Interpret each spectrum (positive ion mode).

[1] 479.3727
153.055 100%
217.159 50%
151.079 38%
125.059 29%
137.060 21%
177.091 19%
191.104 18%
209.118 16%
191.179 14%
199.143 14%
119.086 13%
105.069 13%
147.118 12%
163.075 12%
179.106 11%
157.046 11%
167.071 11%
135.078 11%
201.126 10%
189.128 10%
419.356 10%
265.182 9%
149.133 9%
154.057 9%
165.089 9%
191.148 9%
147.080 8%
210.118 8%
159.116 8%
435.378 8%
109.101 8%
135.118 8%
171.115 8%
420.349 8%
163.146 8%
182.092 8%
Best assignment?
Ion formula probably C29H51O5+. Estimated probability 0.83. Elutes at 511 s.
Annotated peaks: m/z 109.101 C8H13+; m/z 119.086 C9H11+; m/z 125.059 C7H9O2+; m/z 135.118 C10H15+; m/z 137.060 C8H9O2+; m/z 147.080 C10H11O+; m/z 149.133 C11H17+; m/z 153.055 C8H9O3+; m/z 159.116 C12H15+; m/z 163.075 C10H11O2+; m/z 167.071 C9H11O3+; m/z 177.091 C11H13O2+; m/z 189.128 C13H17O+; m/z 209.118 C12H17O3+; m/z 217.159 C15H21O+

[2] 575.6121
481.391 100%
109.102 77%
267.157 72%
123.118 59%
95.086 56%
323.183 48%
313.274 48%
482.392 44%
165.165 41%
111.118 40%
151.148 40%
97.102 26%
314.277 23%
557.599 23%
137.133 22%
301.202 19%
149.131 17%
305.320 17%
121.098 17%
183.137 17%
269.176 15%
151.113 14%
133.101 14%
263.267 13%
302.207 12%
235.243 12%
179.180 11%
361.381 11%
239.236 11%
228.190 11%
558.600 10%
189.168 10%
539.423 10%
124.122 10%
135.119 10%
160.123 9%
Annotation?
Small ions: 151.148 C11H19+, 137.133 C10H17+, 133.101 C10H13+, 109.102 C8H13+, 97.102 C7H13+, 95.086 C7H11+. No confident formula. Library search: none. Elutes at 513 s.

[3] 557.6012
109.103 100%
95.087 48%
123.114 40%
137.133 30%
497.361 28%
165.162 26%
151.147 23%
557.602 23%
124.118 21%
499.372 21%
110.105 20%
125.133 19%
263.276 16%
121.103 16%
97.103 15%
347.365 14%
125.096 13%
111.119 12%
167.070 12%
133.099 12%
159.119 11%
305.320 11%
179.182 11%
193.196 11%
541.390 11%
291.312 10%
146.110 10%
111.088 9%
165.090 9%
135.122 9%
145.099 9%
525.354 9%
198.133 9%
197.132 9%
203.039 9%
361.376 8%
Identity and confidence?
Small ions: 137.133 C10H17+, 125.133 C9H17+, 125.096 C8H13O+. No confident formula. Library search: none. Elutes at 513 s.

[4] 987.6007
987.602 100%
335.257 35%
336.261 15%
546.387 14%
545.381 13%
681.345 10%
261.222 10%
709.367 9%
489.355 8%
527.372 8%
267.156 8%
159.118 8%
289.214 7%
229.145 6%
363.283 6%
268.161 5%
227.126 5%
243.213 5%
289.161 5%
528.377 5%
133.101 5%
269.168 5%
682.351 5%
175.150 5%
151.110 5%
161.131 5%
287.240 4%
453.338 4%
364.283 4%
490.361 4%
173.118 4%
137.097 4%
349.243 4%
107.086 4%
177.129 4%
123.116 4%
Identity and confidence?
Small ions: 173.118 C9H17O3+, 159.118 C12H15+, 137.097 C9H13O+, 133.101 C10H13+, 107.086 C8H11+. No confident formula. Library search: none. Elutes at 521 s.

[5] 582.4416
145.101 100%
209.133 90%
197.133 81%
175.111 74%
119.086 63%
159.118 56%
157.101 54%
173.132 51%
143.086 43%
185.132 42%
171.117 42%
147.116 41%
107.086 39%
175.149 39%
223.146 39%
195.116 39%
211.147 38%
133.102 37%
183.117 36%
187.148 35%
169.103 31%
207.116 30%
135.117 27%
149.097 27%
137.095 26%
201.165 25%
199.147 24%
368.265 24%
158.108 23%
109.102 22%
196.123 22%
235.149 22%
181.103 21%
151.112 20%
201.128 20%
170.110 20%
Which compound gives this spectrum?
Small ions: 173.132 C13H17+, 171.117 C13H15+, 159.118 C12H15+, 157.101 C12H13+, 151.112 C10H15O+, 149.097 C10H13O+, 147.116 C11H15+, 145.101 C11H13+, 143.086 C11H11+, 135.117 C10H15+, 133.102 C10H13+, 119.086 C9H11+, 109.102 C8H13+, 107.086 C8H11+. Formula candidates: C39H56N3O+, score 0.14. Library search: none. Elutes at 545 s.

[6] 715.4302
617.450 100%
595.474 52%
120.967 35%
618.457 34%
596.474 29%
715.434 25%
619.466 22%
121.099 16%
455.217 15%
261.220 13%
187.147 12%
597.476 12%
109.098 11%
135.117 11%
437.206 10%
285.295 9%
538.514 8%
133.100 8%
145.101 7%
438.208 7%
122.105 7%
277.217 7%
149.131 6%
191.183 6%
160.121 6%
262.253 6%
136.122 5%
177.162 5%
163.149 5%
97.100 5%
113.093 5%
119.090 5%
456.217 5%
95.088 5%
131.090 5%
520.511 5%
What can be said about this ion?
Small ions: 163.149 C12H19+, 145.101 C11H13+, 135.117 C10H15+. No confident formula. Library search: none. Elutes at 545 s.

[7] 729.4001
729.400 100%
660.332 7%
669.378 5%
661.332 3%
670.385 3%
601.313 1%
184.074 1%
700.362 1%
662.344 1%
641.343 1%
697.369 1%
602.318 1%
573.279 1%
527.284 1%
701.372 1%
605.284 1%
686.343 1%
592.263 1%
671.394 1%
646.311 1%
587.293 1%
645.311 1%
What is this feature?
Losses from the precursor: C2H4 to 701.372, C2H4O2 to 669.378. No confident formula. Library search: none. Elutes at 549 s.

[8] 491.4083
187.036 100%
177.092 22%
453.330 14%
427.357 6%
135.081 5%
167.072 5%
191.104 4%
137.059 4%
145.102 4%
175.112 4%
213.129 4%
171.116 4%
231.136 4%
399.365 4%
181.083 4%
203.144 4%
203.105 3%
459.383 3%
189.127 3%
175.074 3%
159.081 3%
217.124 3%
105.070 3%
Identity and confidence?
Ion formula probably C31H55O4+. Much of the strong signal is not assigned to this ion. Elutes at 552 s.

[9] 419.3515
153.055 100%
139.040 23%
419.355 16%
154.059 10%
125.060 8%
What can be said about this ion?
Small ions: 153.055 C8H9O3+, 125.060 C7H9O2+. No confident formula. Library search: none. Elutes at 557 s.

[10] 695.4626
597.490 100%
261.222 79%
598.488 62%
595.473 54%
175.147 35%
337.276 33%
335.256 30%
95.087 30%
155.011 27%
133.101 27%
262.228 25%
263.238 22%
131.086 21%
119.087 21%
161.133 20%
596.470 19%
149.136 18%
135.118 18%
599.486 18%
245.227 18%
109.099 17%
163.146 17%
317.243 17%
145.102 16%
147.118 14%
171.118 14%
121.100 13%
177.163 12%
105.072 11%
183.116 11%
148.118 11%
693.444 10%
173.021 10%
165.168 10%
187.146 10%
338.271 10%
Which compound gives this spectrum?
Likely formula C39H67O8P ([M+H]+, ion C39H68O8P+). Elutes at 569 s.

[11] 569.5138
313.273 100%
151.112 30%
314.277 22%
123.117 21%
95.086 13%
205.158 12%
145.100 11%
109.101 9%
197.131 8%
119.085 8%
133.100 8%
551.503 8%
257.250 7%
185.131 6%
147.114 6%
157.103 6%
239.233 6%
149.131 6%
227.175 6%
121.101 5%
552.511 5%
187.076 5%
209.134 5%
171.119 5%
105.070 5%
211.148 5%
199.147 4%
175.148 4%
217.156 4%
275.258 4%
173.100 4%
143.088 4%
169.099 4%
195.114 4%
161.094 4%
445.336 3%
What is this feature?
Ion formula probably C35H69O5+. Elutes at 571 s.
Annotated peaks: m/z 95.086 C7H11+; m/z 105.070 C8H9+; m/z 109.101 C8H13+; m/z 119.085 C9H11+; m/z 121.101 C9H13+; m/z 123.117 C9H15+; m/z 145.100 C11H13+; m/z 151.112 C10H15O+; m/z 175.148 C13H19+; m/z 205.158 C14H21O+; m/z 211.148 C16H19+; m/z 275.258 C16H35O3+; m/z 313.273 C19H37O3+; m/z 551.503 C35H67O4+ loss of H2O

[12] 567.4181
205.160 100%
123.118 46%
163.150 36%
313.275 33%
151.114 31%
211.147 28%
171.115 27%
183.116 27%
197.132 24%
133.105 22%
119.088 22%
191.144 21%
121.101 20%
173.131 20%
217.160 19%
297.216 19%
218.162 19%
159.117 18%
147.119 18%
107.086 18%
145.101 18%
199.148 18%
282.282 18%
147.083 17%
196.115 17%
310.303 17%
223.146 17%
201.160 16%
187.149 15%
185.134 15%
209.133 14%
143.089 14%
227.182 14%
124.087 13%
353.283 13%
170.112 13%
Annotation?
Ion formula probably C40H55O2+. Elutes at 573 s.

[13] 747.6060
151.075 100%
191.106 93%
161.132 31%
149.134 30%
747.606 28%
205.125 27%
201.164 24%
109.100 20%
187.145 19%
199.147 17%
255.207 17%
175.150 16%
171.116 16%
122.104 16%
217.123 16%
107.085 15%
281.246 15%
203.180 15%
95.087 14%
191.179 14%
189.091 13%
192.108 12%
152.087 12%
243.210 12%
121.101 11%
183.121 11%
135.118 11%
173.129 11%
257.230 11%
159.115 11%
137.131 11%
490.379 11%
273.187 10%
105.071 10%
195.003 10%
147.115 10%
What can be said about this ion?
Ion formula probably C53H79O2+. Class: Prenol lipids. Estimated probability 0.59. Elutes at 583 s.
Annotated peaks: m/z 107.085 C8H11+; m/z 121.101 C9H13+; m/z 135.118 C10H15+; m/z 151.075 C9H11O2+; m/z 161.132 C12H17+; m/z 171.116 C13H15+; m/z 189.091 C12H13O2+; m/z 191.106 C12H15O2+; m/z 191.179 C14H23+; m/z 201.164 C15H21+; m/z 203.180 C15H23+; m/z 217.123 C14H17O2+; m/z 243.210 C18H27+; m/z 490.379 C34H50O2+•; m/z 747.606 C53H79O2+ precursor

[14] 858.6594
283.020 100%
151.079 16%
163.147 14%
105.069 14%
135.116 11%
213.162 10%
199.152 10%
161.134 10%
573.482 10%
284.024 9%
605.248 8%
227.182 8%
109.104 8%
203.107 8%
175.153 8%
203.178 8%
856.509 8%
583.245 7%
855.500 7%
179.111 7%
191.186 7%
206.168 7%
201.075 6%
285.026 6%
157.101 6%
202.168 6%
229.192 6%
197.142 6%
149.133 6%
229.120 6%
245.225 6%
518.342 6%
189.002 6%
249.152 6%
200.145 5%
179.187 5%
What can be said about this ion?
Small ions: 157.101 C12H13+, 135.116 C10H15+. No confident formula. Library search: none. Elutes at 588 s.

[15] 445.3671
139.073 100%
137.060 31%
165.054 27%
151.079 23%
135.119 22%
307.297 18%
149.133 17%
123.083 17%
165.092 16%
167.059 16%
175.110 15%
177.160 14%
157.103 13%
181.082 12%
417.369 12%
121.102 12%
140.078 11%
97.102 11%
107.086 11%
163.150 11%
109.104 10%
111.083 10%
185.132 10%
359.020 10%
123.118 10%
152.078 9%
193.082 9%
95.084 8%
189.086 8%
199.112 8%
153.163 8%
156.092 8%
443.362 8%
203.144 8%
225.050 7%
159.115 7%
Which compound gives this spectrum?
Ion formula C29H49O3+; adduct and structure open. A better scan would help confirm this. Much of the strong signal is not assigned to this ion. Elutes at 588 s.

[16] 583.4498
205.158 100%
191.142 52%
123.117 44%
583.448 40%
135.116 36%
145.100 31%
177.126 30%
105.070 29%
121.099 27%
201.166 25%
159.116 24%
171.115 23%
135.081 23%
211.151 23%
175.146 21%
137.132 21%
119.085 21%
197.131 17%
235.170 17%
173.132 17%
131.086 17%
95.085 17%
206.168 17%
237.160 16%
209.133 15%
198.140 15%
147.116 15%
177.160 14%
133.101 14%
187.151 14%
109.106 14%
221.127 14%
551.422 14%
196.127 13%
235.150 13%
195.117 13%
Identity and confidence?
Small ions: 137.132 C10H17+, 135.116 C10H15+, 135.081 C9H11O+, 133.101 C10H13+, 131.086 C10H11+, 123.117 C9H15+, 119.085 C9H11+, 105.070 C8H9+, 95.085 C7H11+. No confident formula. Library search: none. Elutes at 597 s.

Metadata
Species: Acer (maple)
MS platform: maXis
Study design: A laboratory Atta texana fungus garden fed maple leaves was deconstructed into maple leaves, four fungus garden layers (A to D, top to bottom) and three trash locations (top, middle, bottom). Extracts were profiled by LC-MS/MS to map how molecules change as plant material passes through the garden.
Sample: material: maple leaves; extract: dichloromethane-methanol (2:1); method: C18 reversed phase LC, maXis Q-TOF, ESI positive
Study: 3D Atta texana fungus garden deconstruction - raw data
